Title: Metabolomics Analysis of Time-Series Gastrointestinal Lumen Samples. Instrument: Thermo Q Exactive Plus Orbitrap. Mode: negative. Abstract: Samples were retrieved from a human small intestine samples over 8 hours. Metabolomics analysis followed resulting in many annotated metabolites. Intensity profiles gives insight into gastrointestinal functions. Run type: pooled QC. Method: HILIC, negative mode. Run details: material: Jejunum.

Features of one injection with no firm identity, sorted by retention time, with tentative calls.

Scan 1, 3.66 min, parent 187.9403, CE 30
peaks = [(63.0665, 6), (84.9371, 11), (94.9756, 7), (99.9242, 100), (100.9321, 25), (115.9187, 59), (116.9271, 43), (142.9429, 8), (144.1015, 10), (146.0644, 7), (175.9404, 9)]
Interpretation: Likely inorganic or metal-containing ion.

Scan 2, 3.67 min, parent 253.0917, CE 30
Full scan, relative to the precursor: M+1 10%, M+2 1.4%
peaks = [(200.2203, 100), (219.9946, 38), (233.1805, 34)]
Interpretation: Tentative composition C9H17O8-. Some main peaks are unassigned, so the spectrum may be mixed.

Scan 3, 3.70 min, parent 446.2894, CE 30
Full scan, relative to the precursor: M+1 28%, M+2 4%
peaks = [(74.0231, 49, "C2H4NO2-"), (402.2995, 3, "C25H40NO3- (CO2 lost)"), (446.2891, 100, "C26H40NO5- (precursor)")]
Interpretation: Tentative composition C26H40NO5-.
Ranked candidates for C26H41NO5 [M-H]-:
  0.21 7-oxo-glycolithocholate, CC(CCC(=O)NCC(=O)O)C1CCC2C3C(=O)CC4CC(O)CCC4(C)C3CCC12C
  0.04 CC(CCC(=O)NCC(=O)O)C1CCC2C3CCC4CC(=O)CCC4(C)C3CC(O)C12C (in silico)
  0.75 not listed

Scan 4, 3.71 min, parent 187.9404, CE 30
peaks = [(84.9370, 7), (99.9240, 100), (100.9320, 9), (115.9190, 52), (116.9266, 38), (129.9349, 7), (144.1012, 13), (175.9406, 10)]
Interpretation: Likely inorganic or metal-containing ion.

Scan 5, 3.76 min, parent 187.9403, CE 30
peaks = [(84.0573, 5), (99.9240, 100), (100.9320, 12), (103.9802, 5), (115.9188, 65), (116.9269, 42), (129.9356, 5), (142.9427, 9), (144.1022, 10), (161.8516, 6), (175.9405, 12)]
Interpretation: Likely inorganic or metal-containing ion.

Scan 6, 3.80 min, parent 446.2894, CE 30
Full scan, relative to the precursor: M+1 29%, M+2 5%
peaks = [(74.0231, 46, "C2H4NO2-"), (402.2993, 3, "C25H40NO3- (CO2 lost)"), (446.2892, 100, "C26H40NO5- (precursor)")]
Interpretation: Tentative composition C26H40NO5-.
Ranked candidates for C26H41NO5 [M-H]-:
  0.21 7-oxo-glycolithocholate, CC(CCC(=O)NCC(=O)O)C1CCC2C3C(=O)CC4CC(O)CCC4(C)C3CCC12C
  0.04 CC(CCC(=O)NCC(=O)O)C1CCC2C3CCC4CC(=O)CCC4(C)C3CC(O)C12C (in silico)
  0.75 not listed

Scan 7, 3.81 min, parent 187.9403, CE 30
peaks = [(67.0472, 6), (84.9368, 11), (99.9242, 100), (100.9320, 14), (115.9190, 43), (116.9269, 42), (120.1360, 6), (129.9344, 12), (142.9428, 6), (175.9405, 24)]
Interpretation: Likely inorganic or metal-containing ion.

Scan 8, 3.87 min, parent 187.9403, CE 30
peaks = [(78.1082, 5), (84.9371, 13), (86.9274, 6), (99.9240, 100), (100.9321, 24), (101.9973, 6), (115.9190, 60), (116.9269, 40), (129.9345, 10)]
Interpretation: Likely inorganic or metal-containing ion.

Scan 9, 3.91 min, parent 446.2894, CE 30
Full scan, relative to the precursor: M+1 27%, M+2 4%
peaks = [(74.0231, 44, "C2H4NO2-"), (402.3007, 3, "C25H40NO3- (CO2 lost)"), (446.2892, 100, "C26H40NO5- (precursor)")]
Interpretation: Tentative composition C26H40NO5-.
Ranked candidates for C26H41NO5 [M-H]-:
  0.21 7-oxo-glycolithocholate, CC(CCC(=O)NCC(=O)O)C1CCC2C3C(=O)CC4CC(O)CCC4(C)C3CCC12C
  0.04 CC(CCC(=O)NCC(=O)O)C1CCC2C3CCC4CC(=O)CCC4(C)C3CC(O)C12C (in silico)
  0.75 not listed

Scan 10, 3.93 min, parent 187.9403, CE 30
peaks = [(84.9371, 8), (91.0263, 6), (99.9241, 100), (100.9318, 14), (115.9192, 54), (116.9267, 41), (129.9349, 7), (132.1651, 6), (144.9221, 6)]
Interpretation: Likely inorganic or metal-containing ion.

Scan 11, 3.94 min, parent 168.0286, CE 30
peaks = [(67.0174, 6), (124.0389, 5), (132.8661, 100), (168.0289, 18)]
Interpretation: The ion is C7H6NO4-. Some main peaks are unassigned, so the spectrum may be mixed. The spectrum may be mixed.

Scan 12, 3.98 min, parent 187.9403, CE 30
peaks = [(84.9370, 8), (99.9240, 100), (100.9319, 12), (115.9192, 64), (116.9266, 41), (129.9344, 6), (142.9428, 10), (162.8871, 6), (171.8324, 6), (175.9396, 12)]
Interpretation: Likely inorganic or metal-containing ion.

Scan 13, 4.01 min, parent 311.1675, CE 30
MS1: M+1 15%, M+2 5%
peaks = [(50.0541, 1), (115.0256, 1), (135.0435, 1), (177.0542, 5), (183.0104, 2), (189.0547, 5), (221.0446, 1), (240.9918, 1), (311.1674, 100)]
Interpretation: Ion C17H27O3S-, likely [M-H]- of C17H28O3S; structure open.

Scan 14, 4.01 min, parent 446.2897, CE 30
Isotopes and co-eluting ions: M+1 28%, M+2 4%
peaks = [(74.0231, 44, "C2H4NO2-"), (304.2175, 1), (402.2973, 1), (446.2892, 100, "C26H40NO5- (precursor)")]
Interpretation: Ion C26H40NO5-, likely [M-H]- of C26H41NO5; structure open. A better scan would help confirm this.
Ranked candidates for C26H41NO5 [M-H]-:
  0.13 7-oxo-glycolithocholate, CC(CCC(=O)NCC(=O)O)C1CCC2C3C(=O)CC4CC(O)CCC4(C)C3CCC12C
  0.06 CC(CCC(=O)NCC(=O)O)C1CCC2C3C(O)CC4CC(=O)CCC4(C)C3CCC12C (in silico)
  0.03 CC(CCC(=O)NCC(=O)O)C1CCC2C3CCC4CC(O)CCC4(C)C3CC(=O)C12C (in silico)
  0.78 not listed

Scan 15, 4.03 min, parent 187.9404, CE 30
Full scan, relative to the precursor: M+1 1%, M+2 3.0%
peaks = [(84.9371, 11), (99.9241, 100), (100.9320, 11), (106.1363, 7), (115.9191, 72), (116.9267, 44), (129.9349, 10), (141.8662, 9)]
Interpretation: Likely inorganic or metal-containing ion.

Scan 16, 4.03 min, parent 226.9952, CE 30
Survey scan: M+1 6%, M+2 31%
peaks = [(57.0329, 17, "C3H5O-"), (71.0122, 17, "C3H3O2-"), (85.0279, 19, "C4H5O2-"), (99.0072, 59, "C4H3O3-"), (111.0073, 19, "C5H3O3-"), (112.9863, 72, "C4HO4-"), (129.0176, 28, "C5H5O4- (CH3ClO3 lost)"), (134.9614, 12), (173.0084, 100, "C6H5O6- (H3ClO lost)")]
Interpretation: Ion C6H8ClO7-, likely [M-H]- of C6H9ClO7; structure open.
Ranked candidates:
  0.08 O=C1OC(C(O)CO)C2(O)OC12O as [M+Cl]-
  0.07 5-[(1S)-1,2-dihydroxyethyl]-4-hydroperoxyoxolane-2,3-dione, O=C1OC(C(O)CO)C(OO)C1=O as [M+Cl]-
  0.06 5-[(1S)-1,2-dihydroxyethyl]-3,3-dihydroxyoxolane-2,4-dione, O=C1OC(C(O)CO)C(=O)C1(O)O as [M+Cl]-
  0.04 O=C(O)C(O)C(O)C(Cl)C(O)C(=O)O as [M-H]- (in silico)
  0.75 not listed
